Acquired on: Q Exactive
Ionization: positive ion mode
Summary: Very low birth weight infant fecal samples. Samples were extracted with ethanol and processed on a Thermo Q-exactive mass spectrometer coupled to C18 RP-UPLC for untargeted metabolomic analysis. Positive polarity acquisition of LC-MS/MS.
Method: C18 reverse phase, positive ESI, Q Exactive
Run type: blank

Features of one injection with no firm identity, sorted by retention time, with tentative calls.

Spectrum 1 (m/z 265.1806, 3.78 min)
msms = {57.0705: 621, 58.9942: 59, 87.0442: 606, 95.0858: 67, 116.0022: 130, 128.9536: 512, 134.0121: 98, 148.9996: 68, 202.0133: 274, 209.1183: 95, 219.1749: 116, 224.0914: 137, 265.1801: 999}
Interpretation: Tentative composition C16H25O3+. A better scan would help confirm this. (p = 0.83).
Annotated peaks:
  57.0705 C4H9+
  87.0442 C4H7O2+
  95.0858 C7H11+
  209.1183 C12H17O3+ (C4H8 lost)
  219.1749 C15H23O+ (CH2O2 lost)
  265.1801 precursor

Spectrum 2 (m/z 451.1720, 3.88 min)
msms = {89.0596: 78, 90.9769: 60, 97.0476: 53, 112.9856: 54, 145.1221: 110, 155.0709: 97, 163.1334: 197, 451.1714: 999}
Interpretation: Tentative composition C24H28NaO7+. This ion alone may not settle the call. (p = 0.66).
Annotated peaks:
  112.9856 C2H2NaO4+
  145.1221 C8H17O2+
  155.0709 C8H11O3+
  163.1334 C8H19O3+
  451.1714 precursor

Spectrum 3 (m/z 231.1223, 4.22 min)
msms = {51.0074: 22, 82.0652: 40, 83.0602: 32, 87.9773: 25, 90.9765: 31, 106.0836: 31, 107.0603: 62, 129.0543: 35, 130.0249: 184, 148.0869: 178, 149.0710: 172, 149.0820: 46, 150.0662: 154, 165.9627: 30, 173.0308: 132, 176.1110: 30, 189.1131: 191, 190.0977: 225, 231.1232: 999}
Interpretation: Low-mass fragments fit 107.0603 C6H7N2+, 83.0602 C4H7N2+, 82.0652 C5H8N+.

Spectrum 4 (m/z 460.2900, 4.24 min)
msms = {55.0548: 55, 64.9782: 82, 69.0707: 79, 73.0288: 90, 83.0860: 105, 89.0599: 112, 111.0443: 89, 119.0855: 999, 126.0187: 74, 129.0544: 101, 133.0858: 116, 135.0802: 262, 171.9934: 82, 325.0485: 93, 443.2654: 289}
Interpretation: Likely formula C23H38O8 ([M+NH4]+, ion C23H42NO8+). A better scan would help confirm this. (p = 0.83).
Ranked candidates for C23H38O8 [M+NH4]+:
  CC1(C)COC(=O)CCCCC(=O)OCCCCCCOC(=O)CCCCC(=O)OC1, p=0.13
  CC1(C)CCOC(=O)CCCCC(=O)OCC(C)(C)COC(=O)CCCCC(=O)OC1 (in silico), p=0.08
  something else, p=0.79
Annotated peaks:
  55.0548 C4H7+
  69.0707 C5H9+
  73.0288 C3H5O2+
  83.0860 C6H11+
  89.0599 C4H9O2+
  111.0443 C6H7O2+
  119.0855 C9H11+
  129.0544 C6H9O3+
  133.0858 C6H13O3+
  135.0802 C9H11O+
  443.2654 C23H39O8+ (NH3 lost)

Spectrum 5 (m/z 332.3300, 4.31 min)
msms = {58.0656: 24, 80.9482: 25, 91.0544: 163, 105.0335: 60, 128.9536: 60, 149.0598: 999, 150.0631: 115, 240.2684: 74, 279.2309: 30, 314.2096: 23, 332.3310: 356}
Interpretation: The ion is C23H42N+. Much of the strong signal is not assigned to this ion.

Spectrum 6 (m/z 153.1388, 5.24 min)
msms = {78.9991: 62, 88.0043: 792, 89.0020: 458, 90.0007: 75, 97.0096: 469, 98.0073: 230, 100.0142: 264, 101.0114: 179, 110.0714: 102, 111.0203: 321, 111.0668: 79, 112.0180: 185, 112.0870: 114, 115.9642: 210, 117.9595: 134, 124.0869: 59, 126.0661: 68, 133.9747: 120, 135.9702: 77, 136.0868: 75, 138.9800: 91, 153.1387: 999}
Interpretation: The ion is C9H17N2+. This ion alone may not settle the call. Much of the strong signal is not assigned to this ion.

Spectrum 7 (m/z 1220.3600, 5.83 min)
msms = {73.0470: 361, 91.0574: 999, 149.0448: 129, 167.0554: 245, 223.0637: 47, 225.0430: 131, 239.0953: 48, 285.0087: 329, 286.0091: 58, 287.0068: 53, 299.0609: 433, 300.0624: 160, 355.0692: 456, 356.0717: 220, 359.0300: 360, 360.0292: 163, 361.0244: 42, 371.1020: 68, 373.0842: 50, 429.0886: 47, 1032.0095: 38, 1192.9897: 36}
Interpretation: Likely siloxane background ion. (p = 0.95)

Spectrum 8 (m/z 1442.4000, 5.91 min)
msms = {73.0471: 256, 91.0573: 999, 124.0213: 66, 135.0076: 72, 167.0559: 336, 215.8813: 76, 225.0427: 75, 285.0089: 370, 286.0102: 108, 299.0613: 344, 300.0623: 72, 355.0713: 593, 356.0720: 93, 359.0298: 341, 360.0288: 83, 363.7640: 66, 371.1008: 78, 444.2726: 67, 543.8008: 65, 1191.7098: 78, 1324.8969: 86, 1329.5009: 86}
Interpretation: Likely siloxane background ion. (p = 0.95)

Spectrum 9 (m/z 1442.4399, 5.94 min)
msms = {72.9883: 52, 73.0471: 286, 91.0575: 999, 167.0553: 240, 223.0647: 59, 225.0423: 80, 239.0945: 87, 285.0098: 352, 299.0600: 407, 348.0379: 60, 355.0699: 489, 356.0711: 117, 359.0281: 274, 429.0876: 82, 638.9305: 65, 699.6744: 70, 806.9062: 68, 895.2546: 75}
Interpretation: Likely siloxane background ion. (p = 0.95)

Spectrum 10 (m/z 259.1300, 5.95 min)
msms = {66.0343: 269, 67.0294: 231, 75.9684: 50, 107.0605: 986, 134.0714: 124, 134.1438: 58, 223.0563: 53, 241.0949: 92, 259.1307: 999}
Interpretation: Tentative composition C12H15N6O+. (p = 0.78).
Annotated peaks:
  66.0343 C4H4N+
  67.0294 C3H3N2+
  107.0605 C6H7N2+
  134.0714 C7H8N3+
  259.1307 precursor

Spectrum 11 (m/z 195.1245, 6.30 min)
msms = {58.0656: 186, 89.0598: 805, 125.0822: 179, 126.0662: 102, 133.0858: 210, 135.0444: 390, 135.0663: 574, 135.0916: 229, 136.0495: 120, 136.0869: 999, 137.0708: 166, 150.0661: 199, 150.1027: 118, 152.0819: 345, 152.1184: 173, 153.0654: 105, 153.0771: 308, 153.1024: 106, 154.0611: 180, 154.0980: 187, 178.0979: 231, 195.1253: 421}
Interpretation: Tentative composition C9H15N4O+. This ion alone may not settle the call. (p = 0.83).
Annotated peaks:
  58.0656 C3H8N+
  125.0822 C5H9N4+ (C4H6O lost)
  126.0662 C5H8N3O+ (C4H7N lost)
  135.0663 C6H7N4+ (C3H8O lost)
  135.0916 C8H11N2+ (CH4N2O lost)
  136.0869 C7H10N3+ (C2H5NO lost)
  137.0708 C7H9N2O+ (C2H6N2 lost)
  150.0661 C7H8N3O+ (C2H7N lost)
  150.1027 C8H12N3+ (CH3NO lost)
  152.0819 C7H10N3O+ (C2H5N lost)
  152.1184 C8H14N3+ (HNCO lost)
  153.0771 C6H9N4O+ (C3H6 lost)
  153.1024 C8H13N2O+ (CH2N2 lost)
  154.0980 C7H12N3O+ (C2H3N lost)
  178.0979 C9H12N3O+ (NH3 lost)
  195.1253 precursor

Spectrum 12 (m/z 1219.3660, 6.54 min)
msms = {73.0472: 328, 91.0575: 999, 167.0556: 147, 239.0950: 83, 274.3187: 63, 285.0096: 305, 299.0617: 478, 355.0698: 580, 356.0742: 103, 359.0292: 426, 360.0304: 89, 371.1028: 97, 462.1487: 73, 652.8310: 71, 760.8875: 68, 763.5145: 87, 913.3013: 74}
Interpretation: Likely siloxane background ion. (p = 0.95)

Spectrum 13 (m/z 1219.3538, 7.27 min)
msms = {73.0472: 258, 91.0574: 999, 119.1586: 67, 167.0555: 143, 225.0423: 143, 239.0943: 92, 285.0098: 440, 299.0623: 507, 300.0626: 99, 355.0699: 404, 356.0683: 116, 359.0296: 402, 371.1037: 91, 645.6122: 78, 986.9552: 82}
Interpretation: Likely siloxane background ion. (p = 0.95)

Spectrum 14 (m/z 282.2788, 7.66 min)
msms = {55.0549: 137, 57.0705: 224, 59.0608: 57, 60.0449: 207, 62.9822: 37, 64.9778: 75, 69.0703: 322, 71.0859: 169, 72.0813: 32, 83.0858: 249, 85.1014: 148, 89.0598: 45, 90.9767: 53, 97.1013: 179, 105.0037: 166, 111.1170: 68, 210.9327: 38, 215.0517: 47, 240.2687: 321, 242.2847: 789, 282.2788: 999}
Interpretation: Tentative composition C18H36NO+. (p = 0.61).
Ranked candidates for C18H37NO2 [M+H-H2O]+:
  N-[(2S,3R)-3-hydroxyhexadecan-2-yl]acetamide, CCCCCCCCCCCCCC(O)C(C)NC(C)=O, p=0.16
  N-(16-hydroxyhexadecyl)acetamide, CC(=O)NCCCCCCCCCCCCCCCCO, p=0.05
  N-(1-hydroxyhexadecan-2-yl)acetamide, CCCCCCCCCCCCCCC(CO)NC(C)=O, p=0.03
  something else, p=0.76
Annotated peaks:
  55.0549 C4H7+
  57.0705 C4H9+
  60.0449 C2H6NO+
  69.0703 C5H9+
  71.0859 C5H11+
  72.0813 C4H10N+
  83.0858 C6H11+
  85.1014 C6H13+
  97.1013 C7H13+
  111.1170 C8H15+
  240.2687 C16H34N+ (C2H2O lost)
  282.2788 precursor

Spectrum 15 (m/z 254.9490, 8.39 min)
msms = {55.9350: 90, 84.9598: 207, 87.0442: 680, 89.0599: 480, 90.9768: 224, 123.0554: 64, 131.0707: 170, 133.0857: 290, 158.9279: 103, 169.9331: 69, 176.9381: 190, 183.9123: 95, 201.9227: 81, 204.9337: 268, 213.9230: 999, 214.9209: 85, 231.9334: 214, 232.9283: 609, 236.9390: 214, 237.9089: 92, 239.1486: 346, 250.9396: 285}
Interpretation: Likely inorganic or metal-containing ion. (p = 0.80)

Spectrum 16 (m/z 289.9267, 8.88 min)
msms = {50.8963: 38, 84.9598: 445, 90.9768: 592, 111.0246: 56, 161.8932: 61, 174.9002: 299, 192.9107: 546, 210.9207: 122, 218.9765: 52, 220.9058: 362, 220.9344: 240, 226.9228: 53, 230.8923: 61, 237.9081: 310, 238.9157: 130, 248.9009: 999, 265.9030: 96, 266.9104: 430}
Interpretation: Likely inorganic or metal-containing ion. (p = 0.80)
